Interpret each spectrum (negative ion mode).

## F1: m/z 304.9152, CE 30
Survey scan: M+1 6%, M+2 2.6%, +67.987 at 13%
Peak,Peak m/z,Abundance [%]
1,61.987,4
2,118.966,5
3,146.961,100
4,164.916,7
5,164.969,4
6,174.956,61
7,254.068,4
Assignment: Likely inorganic or metal-containing ion. Observed at 509 s.

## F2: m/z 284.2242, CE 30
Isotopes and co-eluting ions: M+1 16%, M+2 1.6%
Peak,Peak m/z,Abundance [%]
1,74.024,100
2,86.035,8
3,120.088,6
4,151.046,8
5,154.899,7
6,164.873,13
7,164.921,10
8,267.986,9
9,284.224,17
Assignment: Tentatively Gly-C14:0, CCCCCCCCCCCCCC(=O)NCC(=O)O or a related isomer (C16H31NO3, [M-H]-). Observed at 510 s.
Annotated peaks: 284.224 precursor | 74.024 C2H4NO2-
Possible structures for C16H31NO3 [M-H]- (probability): Gly-C14:0, CCCCCCCCCCCCCC(=O)NCC(=O)O: 0.61 | not listed: 0.39

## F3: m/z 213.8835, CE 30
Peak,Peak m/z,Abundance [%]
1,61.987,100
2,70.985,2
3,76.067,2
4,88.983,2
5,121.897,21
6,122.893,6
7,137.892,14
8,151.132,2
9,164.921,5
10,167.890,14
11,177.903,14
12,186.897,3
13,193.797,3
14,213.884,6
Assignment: Likely inorganic or metal-containing ion. Observed at 511 s.

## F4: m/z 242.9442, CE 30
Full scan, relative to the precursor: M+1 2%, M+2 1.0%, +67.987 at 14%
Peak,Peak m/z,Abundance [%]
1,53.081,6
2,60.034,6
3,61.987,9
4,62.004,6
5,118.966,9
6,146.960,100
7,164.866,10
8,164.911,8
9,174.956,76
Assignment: Likely inorganic or metal-containing ion. A better scan would help confirm this. Observed at 513 s.

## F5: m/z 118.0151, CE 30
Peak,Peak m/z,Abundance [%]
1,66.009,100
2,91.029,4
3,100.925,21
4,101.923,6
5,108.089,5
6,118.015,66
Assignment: Composition C3H4NO4-; not identified further. A better scan would help confirm this. The spectrum may be mixed. Observed at 540 s.

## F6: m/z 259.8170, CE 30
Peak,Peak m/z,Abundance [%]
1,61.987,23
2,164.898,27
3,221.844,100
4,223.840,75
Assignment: Likely inorganic or metal-containing ion. Observed at 560 s.

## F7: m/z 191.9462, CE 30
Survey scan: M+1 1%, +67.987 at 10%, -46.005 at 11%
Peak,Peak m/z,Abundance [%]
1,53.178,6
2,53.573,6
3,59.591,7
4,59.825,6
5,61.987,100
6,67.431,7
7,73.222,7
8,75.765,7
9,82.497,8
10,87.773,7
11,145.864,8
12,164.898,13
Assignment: Likely inorganic or metal-containing ion. A better scan would help confirm this. Observed at 569 s.

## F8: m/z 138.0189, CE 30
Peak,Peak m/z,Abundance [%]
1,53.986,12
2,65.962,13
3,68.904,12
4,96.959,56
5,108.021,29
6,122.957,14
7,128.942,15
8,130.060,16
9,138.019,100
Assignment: Likely inorganic or metal-containing ion. The spectrum may be mixed. Observed at 589 s.

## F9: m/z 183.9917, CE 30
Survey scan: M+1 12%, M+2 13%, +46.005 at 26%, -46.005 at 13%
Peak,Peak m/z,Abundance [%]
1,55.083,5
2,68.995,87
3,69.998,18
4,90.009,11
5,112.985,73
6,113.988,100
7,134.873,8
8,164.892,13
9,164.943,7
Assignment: Ion formula probably C3HF6O2-. The selected precursor is its M+1 isotope peak. Observed at 606 s.

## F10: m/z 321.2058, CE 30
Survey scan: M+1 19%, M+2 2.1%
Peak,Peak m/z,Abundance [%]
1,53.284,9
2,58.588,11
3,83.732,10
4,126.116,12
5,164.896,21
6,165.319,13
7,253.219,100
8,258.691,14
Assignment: Ion formula probably C17H30NaO4-. This ion alone may not settle the call. Observed at 613 s.

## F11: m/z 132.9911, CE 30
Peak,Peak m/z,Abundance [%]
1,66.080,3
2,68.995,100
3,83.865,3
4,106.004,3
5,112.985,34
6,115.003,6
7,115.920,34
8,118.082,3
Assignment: Losses from the precursor: HF to 112.985. No formula scored well. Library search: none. The spectrum may be mixed. Observed at 629 s.

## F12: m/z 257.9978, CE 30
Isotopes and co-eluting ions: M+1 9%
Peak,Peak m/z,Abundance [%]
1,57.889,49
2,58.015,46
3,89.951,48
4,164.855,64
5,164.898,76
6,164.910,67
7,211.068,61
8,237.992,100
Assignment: Likely inorganic or metal-containing ion. Observed at 634 s.

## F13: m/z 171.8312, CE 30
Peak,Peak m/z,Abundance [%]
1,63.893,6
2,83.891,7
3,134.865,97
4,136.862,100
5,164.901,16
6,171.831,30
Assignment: Likely inorganic or metal-containing ion. The spectrum may be mixed. Observed at 640 s.

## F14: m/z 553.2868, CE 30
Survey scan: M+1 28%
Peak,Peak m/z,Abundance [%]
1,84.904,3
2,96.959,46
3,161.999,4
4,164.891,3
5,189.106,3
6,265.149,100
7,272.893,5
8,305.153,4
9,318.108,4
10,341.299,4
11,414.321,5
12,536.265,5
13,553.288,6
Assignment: Composition C24H50NaO8S2-; not identified further. This ion alone may not settle the call. Observed at 651 s.

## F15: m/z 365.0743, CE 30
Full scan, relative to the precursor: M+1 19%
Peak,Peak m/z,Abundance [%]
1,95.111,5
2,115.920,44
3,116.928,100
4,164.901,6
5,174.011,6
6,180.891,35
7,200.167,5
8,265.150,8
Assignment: Likely inorganic or metal-containing ion. Observed at 652 s.

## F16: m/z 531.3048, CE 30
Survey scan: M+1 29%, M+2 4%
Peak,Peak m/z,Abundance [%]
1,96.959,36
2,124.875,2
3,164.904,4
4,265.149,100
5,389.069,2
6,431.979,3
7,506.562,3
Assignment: Composition C24H51O8S2-; not identified further. This ion alone may not settle the call. Observed at 653 s.

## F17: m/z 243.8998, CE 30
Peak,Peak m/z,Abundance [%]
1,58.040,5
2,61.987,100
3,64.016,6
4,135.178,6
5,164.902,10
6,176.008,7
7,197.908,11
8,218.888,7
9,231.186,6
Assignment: Likely inorganic or metal-containing ion. Observed at 655 s.

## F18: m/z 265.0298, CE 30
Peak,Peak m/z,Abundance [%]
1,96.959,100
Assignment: Ion formula probably C11H9N2O4S-. The spectrum may be mixed. Observed at 656 s.
Annotated peaks: 96.959 HO4S-

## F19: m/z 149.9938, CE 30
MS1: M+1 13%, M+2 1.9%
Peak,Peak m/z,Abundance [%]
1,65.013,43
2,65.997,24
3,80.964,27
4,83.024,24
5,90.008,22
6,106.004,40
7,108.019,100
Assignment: Losses from the precursor: CO2 to 106.004. No formula scored well. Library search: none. Observed at 666 s.

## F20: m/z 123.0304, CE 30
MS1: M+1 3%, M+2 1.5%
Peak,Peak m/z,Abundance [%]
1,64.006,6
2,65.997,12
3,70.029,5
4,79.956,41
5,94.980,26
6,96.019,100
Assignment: Losses from the precursor: HCN to 96.019. No formula scored well. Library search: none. Observed at 670 s.

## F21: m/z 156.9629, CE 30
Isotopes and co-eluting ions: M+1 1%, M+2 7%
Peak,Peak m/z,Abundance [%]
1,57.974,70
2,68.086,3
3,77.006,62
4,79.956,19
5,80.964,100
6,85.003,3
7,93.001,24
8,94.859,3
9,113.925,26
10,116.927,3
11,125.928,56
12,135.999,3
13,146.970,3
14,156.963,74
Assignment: Likely inorganic or metal-containing ion. Observed at 671 s.

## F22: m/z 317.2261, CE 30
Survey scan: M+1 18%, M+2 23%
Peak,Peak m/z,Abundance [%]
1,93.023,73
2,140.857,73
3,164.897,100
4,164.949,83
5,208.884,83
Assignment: Ion formula probably C18H34ClO2-. This ion alone may not settle the call. Much of the strong signal is not assigned to this ion. Observed at 673 s.

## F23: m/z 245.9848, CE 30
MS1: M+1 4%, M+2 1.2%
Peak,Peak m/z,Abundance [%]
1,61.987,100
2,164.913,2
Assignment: Likely inorganic or metal-containing ion. Observed at 693 s.

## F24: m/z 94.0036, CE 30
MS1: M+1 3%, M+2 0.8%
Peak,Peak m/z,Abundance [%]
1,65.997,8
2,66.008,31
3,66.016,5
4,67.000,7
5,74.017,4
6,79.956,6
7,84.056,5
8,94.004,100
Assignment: Losses from the precursor: CO to 66.008. No formula scored well. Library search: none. Observed at 696 s.

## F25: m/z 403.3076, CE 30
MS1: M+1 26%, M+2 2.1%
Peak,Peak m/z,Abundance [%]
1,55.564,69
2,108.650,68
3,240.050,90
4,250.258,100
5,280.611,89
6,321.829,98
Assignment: Ion formula probably C22H43O6-. Much of the strong signal is not assigned to this ion. Observed at 697 s.

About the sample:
Sample origin: Homo sapiens
Acquired on: Thermo Q Exactive Orbitrap
Treatment: normoxia (control)
Time: 24 h
Method: negative mode, reversed phase
Strain: T24 bladder cancer cell line
Material: cultured cells
Run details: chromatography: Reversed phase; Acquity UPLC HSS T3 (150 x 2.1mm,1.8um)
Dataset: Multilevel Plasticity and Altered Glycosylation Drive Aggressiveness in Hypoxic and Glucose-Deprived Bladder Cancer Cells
